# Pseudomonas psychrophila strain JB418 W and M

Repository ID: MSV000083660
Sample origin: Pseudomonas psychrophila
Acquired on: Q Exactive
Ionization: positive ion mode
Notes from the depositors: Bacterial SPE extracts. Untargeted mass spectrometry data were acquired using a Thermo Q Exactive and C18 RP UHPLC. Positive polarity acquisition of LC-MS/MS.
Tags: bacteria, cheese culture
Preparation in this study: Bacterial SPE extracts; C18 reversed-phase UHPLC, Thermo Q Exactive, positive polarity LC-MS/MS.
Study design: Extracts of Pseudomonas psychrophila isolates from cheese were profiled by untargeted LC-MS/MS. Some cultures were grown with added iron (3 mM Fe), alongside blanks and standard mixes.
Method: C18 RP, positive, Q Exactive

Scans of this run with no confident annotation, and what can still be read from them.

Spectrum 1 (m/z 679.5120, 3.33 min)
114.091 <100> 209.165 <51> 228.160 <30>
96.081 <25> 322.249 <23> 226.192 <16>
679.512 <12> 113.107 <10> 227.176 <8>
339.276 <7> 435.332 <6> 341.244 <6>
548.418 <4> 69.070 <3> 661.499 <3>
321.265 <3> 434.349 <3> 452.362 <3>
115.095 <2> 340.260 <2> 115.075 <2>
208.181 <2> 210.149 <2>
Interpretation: [M+H]+ of C36H66N6O6; best candidate, uncertain: O=C1CCCCCNC(=O)CCCCCNC(=O)CCCCCNC(=O)CCCCCNC(=O)CCCCCNC(=O)CCCCCN1. A better scan would help confirm this. Estimated probability 0.69.
Peaks: m/z 96.081 C6H10N+; m/z 113.107 C6H13N2+; m/z 114.091 C6H12NO+; m/z 209.165 C12H21N2O+; m/z 226.192 C12H24N3O+; m/z 227.176 C12H23N2O2+; m/z 228.160 C12H22NO3+; m/z 322.249 C18H32N3O2+; m/z 339.276 C18H35N4O2+; m/z 435.332 C24H43N4O3+; m/z 548.418 C30H54N5O4+; m/z 679.512 C36H67N6O6+ precursor
Chance of each structure for C36H66N6O6 [M+H]+: O=C1CCCCCNC(=O)CCCCCNC(=O)CCCCCNC(=O)CCCCCNC(=O)CCCCCNC(=O)CCCCCN1 (69%); none of these (31%)

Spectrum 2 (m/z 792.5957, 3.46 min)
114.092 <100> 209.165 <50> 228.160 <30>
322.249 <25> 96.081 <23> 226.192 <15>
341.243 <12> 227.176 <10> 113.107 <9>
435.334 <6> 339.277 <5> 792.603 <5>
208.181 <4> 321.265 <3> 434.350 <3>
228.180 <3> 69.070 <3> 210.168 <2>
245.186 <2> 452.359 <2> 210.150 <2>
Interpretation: Fragments with one fitting formula: 114.092 C6H12NO+, 113.107 C6H13N2+, 96.081 C6H10N+. Formula: undetermined. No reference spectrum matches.

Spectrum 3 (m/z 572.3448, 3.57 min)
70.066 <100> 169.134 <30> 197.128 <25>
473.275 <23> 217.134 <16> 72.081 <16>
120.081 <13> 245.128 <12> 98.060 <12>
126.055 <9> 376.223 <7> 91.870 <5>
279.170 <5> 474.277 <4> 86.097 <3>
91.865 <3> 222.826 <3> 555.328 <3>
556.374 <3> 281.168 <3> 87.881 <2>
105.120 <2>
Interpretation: [M+H]+ of C30H45N5O6; a weak lead is CC(C)CC(NC(=O)C(Cc1ccccc1)NC(=O)C1CCCN1C(=O)C1CCCN1C(=O)C(N)C(C)C)C(=O)O or something close to it. Likely class: Polypeptides. Estimated probability 0.59.
Peaks: m/z 70.066 C4H8N+; m/z 72.081 C4H10N+; m/z 98.060 C5H8NO+; m/z 120.081 C8H10N+; m/z 126.055 C6H8NO2+; m/z 169.134 C9H17N2O+; m/z 197.128 C10H17N2O2+; m/z 217.134 C13H17N2O+; m/z 245.128 C14H17N2O2+; m/z 279.170 C15H23N2O3+; m/z 376.223 C20H30N3O4+; m/z 473.275 C25H37N4O5+ loss of C5H9NO
Chance of each structure for C30H45N5O6 [M+H]+: CC(C)CC(NC(=O)C(Cc1ccccc1)NC(=O)C1CCCN1C(=O)C1CCCN1C(=O)C(N)C(C)C)C(=O)O (59%); none of these (41%)

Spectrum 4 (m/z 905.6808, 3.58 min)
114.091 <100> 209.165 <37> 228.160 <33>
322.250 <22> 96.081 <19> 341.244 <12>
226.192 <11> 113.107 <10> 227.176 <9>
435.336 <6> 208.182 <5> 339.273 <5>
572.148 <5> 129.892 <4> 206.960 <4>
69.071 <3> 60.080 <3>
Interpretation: Tentative composition C48H89N8O8+. Another ion of the same compound would help confirm this. Estimated probability 0.69.
Peaks: m/z 96.081 C6H10N+; m/z 113.107 C6H13N2+; m/z 114.091 C6H12NO+; m/z 208.182 C12H22N3+; m/z 209.165 C12H21N2O+; m/z 226.192 C12H24N3O+; m/z 227.176 C12H23N2O2+; m/z 228.160 C12H22NO3+; m/z 322.250 C18H32N3O2+; m/z 339.273 C13H35N6O4+

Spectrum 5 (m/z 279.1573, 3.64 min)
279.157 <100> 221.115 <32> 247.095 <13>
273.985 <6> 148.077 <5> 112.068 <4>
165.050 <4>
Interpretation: Tentative composition C14H24NaO4+.

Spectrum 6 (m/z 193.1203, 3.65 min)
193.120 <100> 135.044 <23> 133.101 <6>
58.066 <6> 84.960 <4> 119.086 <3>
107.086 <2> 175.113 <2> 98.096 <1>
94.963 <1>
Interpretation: Fragments with one fitting formula: 133.101 C10H13+, 119.086 C9H11+, 107.086 C8H11+, 58.066 C3H8N+. Formula: undetermined. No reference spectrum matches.

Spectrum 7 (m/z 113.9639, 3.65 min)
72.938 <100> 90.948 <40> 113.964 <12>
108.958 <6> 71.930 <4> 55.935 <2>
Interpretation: Likely iron adduct ion: FeC2H4NO+. Estimated probability 0.97.

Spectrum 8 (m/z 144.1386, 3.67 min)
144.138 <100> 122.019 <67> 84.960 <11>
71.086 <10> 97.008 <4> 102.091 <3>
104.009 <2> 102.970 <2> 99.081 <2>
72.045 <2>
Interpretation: Composition C8H18NO+; not identified further.

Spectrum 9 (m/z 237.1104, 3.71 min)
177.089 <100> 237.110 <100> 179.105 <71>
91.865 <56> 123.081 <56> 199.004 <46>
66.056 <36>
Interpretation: Tentative composition C11H18NaO4+. Estimated probability 0.72.
Peaks: m/z 123.081 C8H11O+; m/z 177.089 C9H14NaO2+ loss of C2H4O2; m/z 179.105 C9H16NaO2+ loss of C2H2O2; m/z 237.110 C11H18NaO4+ precursor

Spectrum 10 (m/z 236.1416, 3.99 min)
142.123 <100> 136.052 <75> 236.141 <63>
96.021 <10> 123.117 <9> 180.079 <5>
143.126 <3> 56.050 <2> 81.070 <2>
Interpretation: Fragments with one fitting formula: 142.123 C8H16NO+. Formula: undetermined. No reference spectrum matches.

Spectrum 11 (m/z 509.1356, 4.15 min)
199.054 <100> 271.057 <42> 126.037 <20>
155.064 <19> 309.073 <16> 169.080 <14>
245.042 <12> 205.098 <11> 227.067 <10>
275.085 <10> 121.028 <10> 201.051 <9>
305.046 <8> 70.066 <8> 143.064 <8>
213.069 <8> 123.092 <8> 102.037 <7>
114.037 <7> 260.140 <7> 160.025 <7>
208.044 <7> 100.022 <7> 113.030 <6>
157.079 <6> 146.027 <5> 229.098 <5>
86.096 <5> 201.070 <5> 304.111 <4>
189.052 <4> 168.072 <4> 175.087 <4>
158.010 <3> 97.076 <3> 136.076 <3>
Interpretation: Likely formula C22H28N4O4S3 ([M+H]+, ion C22H29N4O4S3+). Estimated probability 0.78.
Peaks: m/z 70.066 C4H8N+; m/z 86.096 C5H12N+; m/z 100.022 C4H6NS+; m/z 102.037 C4H8NS+; m/z 114.037 C5H8NS+; m/z 121.028 C7H5O2+; m/z 123.092 C7H11N2+; m/z 126.037 C6H8NS+; m/z 143.064 C6H11N2S+; m/z 146.027 C5H8NO2S+; m/z 155.064 C7H11N2S+; m/z 157.079 C7H13N2S+; m/z 160.025 C6H10NS2+; m/z 169.080 C8H13N2S+; m/z 201.051 C8H13N2S2+; m/z 205.098 C11H13N2O2+; m/z 208.044 C10H10NO2S+; m/z 227.067 C10H15N2S2+; m/z 260.140 C14H18N3O2+; m/z 304.111 C15H18N3O2S+; m/z 309.073 C14H17N2O2S2+

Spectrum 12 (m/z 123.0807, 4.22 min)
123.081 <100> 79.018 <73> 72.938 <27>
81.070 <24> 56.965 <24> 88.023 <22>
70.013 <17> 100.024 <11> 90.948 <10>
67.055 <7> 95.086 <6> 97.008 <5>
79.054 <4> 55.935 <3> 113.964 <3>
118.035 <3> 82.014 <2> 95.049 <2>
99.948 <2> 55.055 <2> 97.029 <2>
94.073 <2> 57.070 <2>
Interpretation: Likely formula C8H10O ([M+H]+, ion C8H11O+).

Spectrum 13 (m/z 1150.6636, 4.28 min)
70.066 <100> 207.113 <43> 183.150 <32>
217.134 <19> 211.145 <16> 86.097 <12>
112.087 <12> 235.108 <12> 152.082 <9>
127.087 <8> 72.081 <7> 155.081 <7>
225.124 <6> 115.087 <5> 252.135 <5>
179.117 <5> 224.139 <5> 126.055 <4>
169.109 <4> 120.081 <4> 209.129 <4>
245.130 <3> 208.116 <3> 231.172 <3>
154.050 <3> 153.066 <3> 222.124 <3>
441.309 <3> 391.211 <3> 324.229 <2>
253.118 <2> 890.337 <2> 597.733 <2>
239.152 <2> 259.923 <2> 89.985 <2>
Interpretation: Tentative composition C56H88N13O13+. Estimated probability 0.61.
Peaks: m/z 70.066 C4H8N+; m/z 72.081 C4H10N+; m/z 86.097 C5H12N+; m/z 112.087 C5H10N3+; m/z 115.087 C5H11N2O+; m/z 126.055 C6H8NO2+; m/z 127.087 C6H11N2O+; m/z 152.082 C7H10N3O+; m/z 155.081 C7H11N2O2+; m/z 183.150 C10H19N2O+; m/z 207.113 C11H15N2O2+; m/z 211.145 C11H19N2O2+; m/z 217.134 C13H17N2O+; m/z 224.139 C11H18N3O2+; m/z 225.124 C11H17N2O3+; m/z 235.108 C12H15N2O3+; m/z 252.135 C12H18N3O3+

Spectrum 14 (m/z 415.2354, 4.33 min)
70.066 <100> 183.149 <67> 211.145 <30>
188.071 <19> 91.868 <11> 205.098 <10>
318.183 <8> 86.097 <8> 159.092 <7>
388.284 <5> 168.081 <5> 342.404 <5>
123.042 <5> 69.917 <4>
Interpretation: [M+H]+ of C22H30N4O4; a weak lead is CCC(C)C(NC(=O)C1CCCN1)C(=O)NC(Cc1c[nH]c2ccccc12)C(=O)O or something close to it. Estimated probability 0.53.
Peaks: m/z 70.066 C4H8N+; m/z 86.097 C5H12N+; m/z 159.092 C10H11N2+; m/z 168.081 C12H10N+; m/z 183.149 C10H19N2O+; m/z 188.071 C11H10NO2+; m/z 205.098 C11H13N2O2+; m/z 211.145 C11H19N2O2+; m/z 318.183 C17H24N3O3+ loss of C5H7NO
Chance of each structure for C22H30N4O4 [M+H]+: CC(C)CC(NC(=O)C1CCCN1)C(=O)NC(Cc1c[nH]c2ccccc12)C(=O)O (23%); CCC(C)C(NC(=O)C1CCCN1)C(=O)NC(Cc1c[nH]c2ccccc12)C(=O)O (10%); none of these (67%)

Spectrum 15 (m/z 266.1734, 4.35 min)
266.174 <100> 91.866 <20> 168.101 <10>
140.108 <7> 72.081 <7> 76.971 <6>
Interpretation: Composition C13H25NNaO3+; not identified further. Another ion of the same compound would help confirm this.

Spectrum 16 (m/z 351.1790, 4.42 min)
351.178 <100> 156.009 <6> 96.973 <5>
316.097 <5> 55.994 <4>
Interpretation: Tentative composition C17H28NaO6+. Another ion of the same compound would help confirm this.
